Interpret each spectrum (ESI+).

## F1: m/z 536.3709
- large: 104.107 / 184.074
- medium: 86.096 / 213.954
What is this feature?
Probably LPC 19:1, C27H54NO7P, as [M+H]+. RT = 6.8 min.
Annotated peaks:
86.096 C5H12N+
104.107 C5H14NO+
184.074 C5H15NO4P+

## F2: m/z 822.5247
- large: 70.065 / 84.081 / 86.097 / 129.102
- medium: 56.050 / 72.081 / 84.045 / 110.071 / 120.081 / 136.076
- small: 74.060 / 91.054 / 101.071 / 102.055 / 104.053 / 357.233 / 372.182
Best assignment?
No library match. No confident formula. By mass alone: 136.076 C8H10NO+, 120.081 C8H10N+, 110.071 C5H8N3+, 102.055 C4H8NO2+, 101.071 C4H9N2O+, 91.054 C7H7+, 86.097 C5H12N+, 84.081 C5H10N+, 84.045 C4H6NO+, 74.060 C3H8NO+, 72.081 C4H10N+, 70.065 C4H8N+, 56.050 C3H6N+. Possible markers: 120.081 (phenylalanine immonium), 110.071 (histidine immonium), 86.097 (leucine or isoleucine immonium). RT = 5.6 min

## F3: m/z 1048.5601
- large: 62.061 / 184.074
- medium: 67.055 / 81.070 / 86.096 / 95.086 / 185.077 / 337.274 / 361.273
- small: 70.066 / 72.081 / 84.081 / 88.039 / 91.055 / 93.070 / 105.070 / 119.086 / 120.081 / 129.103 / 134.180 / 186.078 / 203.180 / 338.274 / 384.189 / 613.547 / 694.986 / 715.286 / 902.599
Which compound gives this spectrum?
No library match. No confident formula. By mass alone: 120.081 C8H10N+, 119.086 C9H11+, 105.070 C8H9+, 95.086 C7H11+, 93.070 C7H9+, 91.055 C7H7+, 88.039 C3H6NO2+, 86.096 C5H12N+, 84.081 C5H10N+, 81.070 C6H9+, 72.081 C4H10N+, 70.066 C4H8N+, 67.055 C5H7+, 62.061 C2H8NO+. RT = 6.0 min

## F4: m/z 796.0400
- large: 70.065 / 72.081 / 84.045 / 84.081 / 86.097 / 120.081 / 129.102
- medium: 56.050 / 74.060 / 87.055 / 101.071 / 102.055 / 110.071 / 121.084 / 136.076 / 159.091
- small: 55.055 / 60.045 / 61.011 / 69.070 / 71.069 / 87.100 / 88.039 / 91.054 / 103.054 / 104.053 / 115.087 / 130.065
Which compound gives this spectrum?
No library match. No confident formula. By mass alone: 159.091 C10H11N2+, 136.076 C8H10NO+, 130.065 C9H8N+, 129.102 C6H13N2O+, 120.081 C8H10N+, 110.071 C5H8N3+, 103.054 C8H7+, 102.055 C4H8NO2+, 101.071 C4H9N2O+, 91.054 C7H7+, 87.055 C3H7N2O+, 86.097 C5H12N+, 84.081 C5H10N+, 84.045 C4H6NO+, 74.060 C3H8NO+, 72.081 C4H10N+, 70.065 C4H8N+, 60.045 C2H6NO+, 56.050 C3H6N+, 55.055 C4H7+. Possible markers: 136.076 (tyrosine immonium), 120.081 (phenylalanine immonium), 110.071 (histidine immonium). RT = 5.1 min

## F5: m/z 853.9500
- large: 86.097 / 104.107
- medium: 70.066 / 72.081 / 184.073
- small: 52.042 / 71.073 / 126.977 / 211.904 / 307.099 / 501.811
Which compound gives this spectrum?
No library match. No confident formula. By mass alone: 104.107 C5H14NO+, 86.097 C5H12N+, 72.081 C4H10N+, 70.066 C4H8N+. Possible markers: 104.107 (choline), 70.066 (proline immonium). RT = 6.0 min

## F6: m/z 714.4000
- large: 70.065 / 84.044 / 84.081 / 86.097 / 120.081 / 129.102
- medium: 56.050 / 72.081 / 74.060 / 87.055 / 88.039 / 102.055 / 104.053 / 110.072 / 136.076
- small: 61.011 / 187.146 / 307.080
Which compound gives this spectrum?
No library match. No confident formula. By mass alone: 136.076 C8H10NO+, 129.102 C6H13N2O+, 120.081 C8H10N+, 102.055 C4H8NO2+, 88.039 C3H6NO2+, 87.055 C3H7N2O+, 86.097 C5H12N+, 84.081 C5H10N+, 84.044 C4H6NO+, 74.060 C3H8NO+, 72.081 C4H10N+, 70.065 C4H8N+, 56.050 C3H6N+. Possible markers: 120.081 (phenylalanine immonium), 86.097 (leucine or isoleucine immonium), 84.081 (lysine or pipecolate immonium). RT = 5.7 min

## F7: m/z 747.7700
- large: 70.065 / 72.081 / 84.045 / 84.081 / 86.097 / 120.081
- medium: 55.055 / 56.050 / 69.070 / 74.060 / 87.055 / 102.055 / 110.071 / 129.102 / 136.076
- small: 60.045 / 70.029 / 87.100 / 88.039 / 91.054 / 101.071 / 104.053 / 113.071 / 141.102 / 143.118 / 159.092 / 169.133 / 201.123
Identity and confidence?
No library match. Formula candidates: C49H99N2O2+ (score 0.45, explains 94%). By mass alone: 159.092 C10H11N2+, 143.118 C7H15N2O+, 141.102 C7H13N2O+, 136.076 C8H10NO+, 129.102 C6H13N2O+, 120.081 C8H10N+, 110.071 C5H8N3+, 102.055 C4H8NO2+, 101.071 C4H9N2O+, 91.054 C7H7+, 87.055 C3H7N2O+, 86.097 C5H12N+, 84.081 C5H10N+, 84.045 C4H6NO+, 74.060 C3H8NO+, 72.081 C4H10N+, 70.065 C4H8N+, 69.070 C5H9+, 60.045 C2H6NO+, 56.050 C3H6N+, 55.055 C4H7+. Possible markers: 136.076 (tyrosine immonium), 120.081 (phenylalanine immonium), 86.097 (leucine or isoleucine immonium). RT = 4.7 min

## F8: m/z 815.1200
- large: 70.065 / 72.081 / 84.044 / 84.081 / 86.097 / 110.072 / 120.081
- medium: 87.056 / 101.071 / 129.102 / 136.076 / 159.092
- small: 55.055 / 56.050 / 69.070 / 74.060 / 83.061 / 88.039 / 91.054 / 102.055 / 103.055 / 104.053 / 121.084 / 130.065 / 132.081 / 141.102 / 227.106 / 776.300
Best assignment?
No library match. No confident formula. By mass alone: 159.092 C10H11N2+, 136.076 C8H10NO+, 129.102 C6H13N2O+, 120.081 C8H10N+, 110.072 C5H8N3+, 102.055 C4H8NO2+, 101.071 C4H9N2O+, 91.054 C7H7+, 88.039 C3H6NO2+, 87.056 C3H7N2O+, 86.097 C5H12N+, 84.081 C5H10N+, 84.044 C4H6NO+, 74.060 C3H8NO+, 72.081 C4H10N+, 70.065 C4H8N+, 56.050 C3H6N+, 55.055 C4H7+. Possible markers: 136.076 (tyrosine immonium), 120.081 (phenylalanine immonium), 110.072 (histidine immonium). RT = 5.1 min

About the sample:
Organism or sample type: Mus musculus
Mass spectrometer: Q Exactive
Preparation in this study: Tissue extracted with methanol-water (1:1), sulfadimethoxine internal standard; reverse phase C18 LC-MS/MS on Q Exactive, positive electrospray.
Sample metadata: extract: methanol-water (1:1); method: reverse phase C18, positive ESI, Q Exactive; material: liver
Project: ABX 3D Mouse Plates 1-16
MassIVE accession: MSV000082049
